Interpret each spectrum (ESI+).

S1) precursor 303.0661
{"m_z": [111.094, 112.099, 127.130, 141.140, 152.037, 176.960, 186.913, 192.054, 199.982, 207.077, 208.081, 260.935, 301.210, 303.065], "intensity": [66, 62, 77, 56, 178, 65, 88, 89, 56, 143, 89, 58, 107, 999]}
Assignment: Ion formula probably C8H19N2O6S2+. A better scan would help confirm this. It comes off at 0.3 min.

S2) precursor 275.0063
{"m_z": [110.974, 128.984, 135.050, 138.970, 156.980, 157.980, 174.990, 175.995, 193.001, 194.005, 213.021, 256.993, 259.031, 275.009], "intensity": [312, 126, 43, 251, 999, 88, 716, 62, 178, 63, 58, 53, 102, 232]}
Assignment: Reads as metal adduct ion. Confidence 0.84. It comes off at 0.4 min.

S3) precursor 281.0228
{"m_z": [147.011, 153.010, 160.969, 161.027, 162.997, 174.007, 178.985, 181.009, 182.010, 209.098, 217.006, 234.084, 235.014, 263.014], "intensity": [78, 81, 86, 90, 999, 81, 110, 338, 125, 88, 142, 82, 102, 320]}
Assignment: Precursor loses CH2O2 to 235.014, CH2O2 + H2O to 217.006. Formula: undetermined. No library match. It comes off at 0.4 min.

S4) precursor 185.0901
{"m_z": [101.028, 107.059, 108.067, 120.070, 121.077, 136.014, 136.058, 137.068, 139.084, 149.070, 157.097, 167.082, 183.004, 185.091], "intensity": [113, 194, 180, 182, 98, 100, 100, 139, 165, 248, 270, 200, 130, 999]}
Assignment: Precursor loses CH2O2 to 139.084. Formula: undetermined. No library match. It comes off at 0.5 min.

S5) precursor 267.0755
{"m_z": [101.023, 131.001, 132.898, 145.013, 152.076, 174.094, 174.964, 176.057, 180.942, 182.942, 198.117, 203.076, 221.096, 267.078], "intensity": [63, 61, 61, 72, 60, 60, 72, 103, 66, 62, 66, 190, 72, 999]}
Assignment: Ion formula probably C10H16N2NaO3S+. A better scan would help confirm this. It comes off at 0.7 min.

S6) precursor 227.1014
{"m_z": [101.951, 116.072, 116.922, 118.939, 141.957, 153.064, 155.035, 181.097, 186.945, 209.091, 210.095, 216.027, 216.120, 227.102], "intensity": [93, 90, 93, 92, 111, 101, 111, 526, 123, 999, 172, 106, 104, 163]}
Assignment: Likely formula C10H14N2O4 ([M+H]+, ion C10H15N2O4+). A better scan would help confirm this. Confidence 0.73. It comes off at 0.8 min.
Peak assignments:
  116.072 C5H10NO2+
  153.064 C7H9N2O2+
  155.035 C7H7O4+
  181.097 C9H13N2O2+
  209.091 C10H13N2O3+
  227.102 precursor

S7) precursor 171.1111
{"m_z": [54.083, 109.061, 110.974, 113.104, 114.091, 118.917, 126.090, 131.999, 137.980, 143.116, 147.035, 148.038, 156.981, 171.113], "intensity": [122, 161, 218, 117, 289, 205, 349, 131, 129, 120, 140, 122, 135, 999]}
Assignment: Precursor loses CO to 143.116, CH3NO to 126.090. Formula: undetermined. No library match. It comes off at 1.4 min.

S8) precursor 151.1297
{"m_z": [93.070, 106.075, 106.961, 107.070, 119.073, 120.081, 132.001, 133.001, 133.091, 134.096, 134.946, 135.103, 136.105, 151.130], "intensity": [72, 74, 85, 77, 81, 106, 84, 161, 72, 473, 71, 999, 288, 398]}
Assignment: Formula: undetermined. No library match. It comes off at 1.9 min.

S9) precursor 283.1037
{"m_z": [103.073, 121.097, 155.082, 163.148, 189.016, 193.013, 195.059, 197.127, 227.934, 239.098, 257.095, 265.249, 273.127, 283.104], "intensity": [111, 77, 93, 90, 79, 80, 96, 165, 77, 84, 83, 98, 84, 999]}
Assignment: Ion formula probably C14H16N2NaO3+. This ion alone may not settle the call. It comes off at 2.0 min.

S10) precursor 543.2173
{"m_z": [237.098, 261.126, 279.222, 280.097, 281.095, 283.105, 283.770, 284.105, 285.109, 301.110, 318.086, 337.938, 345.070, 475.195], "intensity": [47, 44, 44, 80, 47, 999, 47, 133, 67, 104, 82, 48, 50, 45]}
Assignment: Composition C28H32N4NaO6+; not identified further. A better scan would help confirm this. Confidence 0.96. It comes off at 2.1 min.
Peak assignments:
  280.097 C17H14NO3+
  345.070 C19H14NaO5+

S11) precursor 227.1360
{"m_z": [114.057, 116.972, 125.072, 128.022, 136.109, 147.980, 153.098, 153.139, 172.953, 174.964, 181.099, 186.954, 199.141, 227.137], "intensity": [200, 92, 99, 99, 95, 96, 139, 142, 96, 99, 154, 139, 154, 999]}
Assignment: Precursor loses CO to 199.141. Fragments with one fitting formula: 153.139 C9H17N2+. Formula: undetermined. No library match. It comes off at 2.4 min.

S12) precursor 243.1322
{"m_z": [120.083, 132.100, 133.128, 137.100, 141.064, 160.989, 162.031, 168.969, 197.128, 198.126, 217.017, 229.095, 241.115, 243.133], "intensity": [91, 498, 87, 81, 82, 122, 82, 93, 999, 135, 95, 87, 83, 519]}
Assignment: Likely formula C11H18N2O4 ([M+H]+, ion C11H19N2O4+). A better scan would help confirm this. Confidence 0.86. It comes off at 3.0 min.
Ranked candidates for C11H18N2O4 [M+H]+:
  Pyroglutamylleucine, CC(C)CC(NC(=O)C1CCC(=O)N1)C(=O)O 31%
  PyroglutamylIsoleucine, CCC(C)C(NC(=O)C1CCC(=O)N1)C(=O)O 5%
  not listed 64%
Peak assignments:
  132.100 C6H14NO2+
  141.064 C6H9N2O2+
  197.128 C10H17N2O2+
  243.133 precursor

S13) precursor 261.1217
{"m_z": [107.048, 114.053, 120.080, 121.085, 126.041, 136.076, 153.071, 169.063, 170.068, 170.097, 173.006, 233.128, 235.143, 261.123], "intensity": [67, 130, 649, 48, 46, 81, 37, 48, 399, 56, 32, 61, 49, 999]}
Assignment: Likely formula C14H16N2O3 ([M+H]+, ion C14H17N2O3+). A better scan would help confirm this. Confidence 0.89. It comes off at 3.0 min.
Ranked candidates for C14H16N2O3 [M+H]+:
  cyclo(Phe-4-Hyp), O=C1C(Cc2ccccc2)N=C(O)C2CC(O)CN12 40%
  cyclo(-L-Phe-D-6-Hyp), O=C1C(Cc2ccccc2)N=C(O)C2(O)CCCN12 15%
  3S-hydroxylcyclo(S-Pro-S-Phe), O=C1NC(Cc2ccccc2)C(=O)N2C(O)CCC12 3%
  O=C1NC(Cc2ccccc2)C(=O)N2CCC(O)C12 3%
  not listed 39%
Peak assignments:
  107.048 C7H7O+
  114.053 C5H8NO2+
  120.080 C8H10N+
  136.076 C8H10NO+
  153.071 C12H9+
  169.063 C12H9O+
  170.097 C12H12N+
  233.128 C13H17N2O2+
  261.123 precursor

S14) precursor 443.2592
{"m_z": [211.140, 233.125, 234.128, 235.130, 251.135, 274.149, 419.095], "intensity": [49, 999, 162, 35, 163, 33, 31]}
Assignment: Ion formula probably C22H36N4NaO4+. A better scan would help confirm this. Confidence 0.89. It comes off at 3.1 min.
Peak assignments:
  251.135 C11H20N2NaO3+

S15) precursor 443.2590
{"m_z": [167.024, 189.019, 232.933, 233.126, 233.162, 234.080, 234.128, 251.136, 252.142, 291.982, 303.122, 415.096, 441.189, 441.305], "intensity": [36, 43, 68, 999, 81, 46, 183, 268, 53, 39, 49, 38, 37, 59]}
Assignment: Ion formula probably C22H36N4NaO4+. A better scan would help confirm this. Confidence 0.85. It comes off at 3.4 min.

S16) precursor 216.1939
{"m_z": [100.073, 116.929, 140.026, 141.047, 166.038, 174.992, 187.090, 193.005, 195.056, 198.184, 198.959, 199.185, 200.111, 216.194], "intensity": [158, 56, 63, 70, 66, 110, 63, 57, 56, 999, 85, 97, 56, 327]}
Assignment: Likely formula C12H25NO2 ([M+H]+, ion C12H26NO2+). A better scan would help confirm this. Confidence 0.75. It comes off at 4.6 min.
Peak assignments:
  198.184 C12H24NO+
  216.194 precursor

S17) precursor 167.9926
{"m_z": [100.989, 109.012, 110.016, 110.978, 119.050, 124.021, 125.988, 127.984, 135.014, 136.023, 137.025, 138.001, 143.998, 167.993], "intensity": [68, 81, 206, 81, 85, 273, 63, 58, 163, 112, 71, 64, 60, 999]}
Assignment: [M+H]+ of C7H5NS2; a weak lead is 2-Mercaptobenzothiazole, Sc1nc2ccccc2s1 or something close to it. It comes off at 5.0 min.

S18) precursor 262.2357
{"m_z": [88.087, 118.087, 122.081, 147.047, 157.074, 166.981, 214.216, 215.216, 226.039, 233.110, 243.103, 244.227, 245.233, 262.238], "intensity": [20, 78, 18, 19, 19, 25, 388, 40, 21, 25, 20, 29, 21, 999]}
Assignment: Fragments with one fitting formula: 118.087 C5H12NO2+. Candidate ion formulas, none certain: C14H32NO3+ (score 0.24, explains 43%). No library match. It comes off at 6.1 min.

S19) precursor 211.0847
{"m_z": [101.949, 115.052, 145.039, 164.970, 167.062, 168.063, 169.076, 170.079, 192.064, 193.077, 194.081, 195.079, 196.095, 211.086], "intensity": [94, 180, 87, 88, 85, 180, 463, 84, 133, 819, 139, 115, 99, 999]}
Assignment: [M+H]+ of C13H10N2O, probably 1-acetyl beta carboline, CC(=O)c1nccc2c1[nH]c1ccccc12. Likely class: Harmala alkaloids. A better scan would help confirm this. Confidence 0.86. It comes off at 6.2 min.
Ranked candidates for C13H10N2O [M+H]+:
  1-acetyl beta carboline, CC(=O)c1nccc2c1[nH]c1ccccc12 86%
  not listed 14%
Peak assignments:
  115.052 C9H7+
  145.039 C8H5N2O+
  169.076 C11H9N2+
  193.077 C13H9N2+
  211.086 precursor

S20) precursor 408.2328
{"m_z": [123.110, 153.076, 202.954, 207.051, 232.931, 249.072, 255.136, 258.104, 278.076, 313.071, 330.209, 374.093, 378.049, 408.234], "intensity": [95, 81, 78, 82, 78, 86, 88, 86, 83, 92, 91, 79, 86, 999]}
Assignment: Ion formula probably C20H35NNaO6+. This ion alone may not settle the call. It comes off at 6.4 min.

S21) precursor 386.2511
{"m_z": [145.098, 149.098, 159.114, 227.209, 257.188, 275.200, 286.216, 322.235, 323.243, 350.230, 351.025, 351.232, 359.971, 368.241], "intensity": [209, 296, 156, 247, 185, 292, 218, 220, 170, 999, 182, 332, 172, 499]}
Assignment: Ion formula probably C20H36NO6+. A better scan would help confirm this. It comes off at 6.4 min.

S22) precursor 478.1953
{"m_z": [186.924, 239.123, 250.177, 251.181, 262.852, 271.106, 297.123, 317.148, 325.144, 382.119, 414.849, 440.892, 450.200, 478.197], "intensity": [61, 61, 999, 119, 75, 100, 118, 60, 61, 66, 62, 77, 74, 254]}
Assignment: Formula: undetermined. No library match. It comes off at 6.6 min.

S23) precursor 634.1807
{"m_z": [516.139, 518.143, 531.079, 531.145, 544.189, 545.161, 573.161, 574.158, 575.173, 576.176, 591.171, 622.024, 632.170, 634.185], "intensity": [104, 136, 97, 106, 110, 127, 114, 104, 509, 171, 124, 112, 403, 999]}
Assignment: Precursor loses HNCO to 591.171, C2H4O2 to 574.158. Formula: undetermined. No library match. It comes off at 6.6 min.

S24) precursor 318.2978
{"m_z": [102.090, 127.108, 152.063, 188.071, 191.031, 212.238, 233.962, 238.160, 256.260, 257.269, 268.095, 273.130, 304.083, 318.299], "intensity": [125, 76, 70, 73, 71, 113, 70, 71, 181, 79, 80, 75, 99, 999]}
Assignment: Ion formula probably C18H40NO3+. A better scan would help confirm this. It comes off at 7.1 min.

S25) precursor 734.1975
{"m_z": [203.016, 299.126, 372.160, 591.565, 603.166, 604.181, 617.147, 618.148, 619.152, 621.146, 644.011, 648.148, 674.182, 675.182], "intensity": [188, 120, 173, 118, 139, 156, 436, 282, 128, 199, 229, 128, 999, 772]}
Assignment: Candidate ion formulas, none certain: C33H36NO18+ (score 0.33, explains 80%). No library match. It comes off at 7.2 min.

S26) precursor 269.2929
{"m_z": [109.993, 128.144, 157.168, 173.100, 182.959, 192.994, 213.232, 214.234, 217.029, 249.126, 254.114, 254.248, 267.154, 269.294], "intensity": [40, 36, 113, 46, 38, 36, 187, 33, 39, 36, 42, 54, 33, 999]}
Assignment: Fragments with one fitting formula: 157.168 C9H21N2+, 128.144 C8H18N+. Formula: undetermined. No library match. It comes off at 7.5 min.

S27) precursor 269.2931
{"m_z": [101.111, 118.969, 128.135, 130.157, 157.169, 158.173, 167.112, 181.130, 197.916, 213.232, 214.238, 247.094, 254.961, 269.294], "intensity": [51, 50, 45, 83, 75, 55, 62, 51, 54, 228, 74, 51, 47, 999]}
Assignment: Fragments with one fitting formula: 157.169 C9H21N2+, 130.157 C8H20N+. Formula: undetermined. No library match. It comes off at 7.6 min.

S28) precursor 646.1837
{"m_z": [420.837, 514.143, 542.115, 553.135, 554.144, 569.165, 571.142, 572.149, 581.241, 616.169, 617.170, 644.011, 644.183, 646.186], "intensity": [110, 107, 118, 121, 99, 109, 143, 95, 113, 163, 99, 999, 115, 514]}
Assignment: Precursor loses CH2O to 616.169, C5H8O4 to 514.143. Formula: undetermined. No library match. It comes off at 8.0 min.

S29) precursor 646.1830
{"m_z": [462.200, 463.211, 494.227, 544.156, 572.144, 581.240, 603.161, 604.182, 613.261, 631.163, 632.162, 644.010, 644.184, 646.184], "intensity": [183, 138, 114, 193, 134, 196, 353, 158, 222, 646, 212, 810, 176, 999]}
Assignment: Formula: undetermined. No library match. It comes off at 8.2 min.

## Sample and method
Organism: Fusobacterium nucleatum
Acquired on: maXis
Material: biofilm extract
Study: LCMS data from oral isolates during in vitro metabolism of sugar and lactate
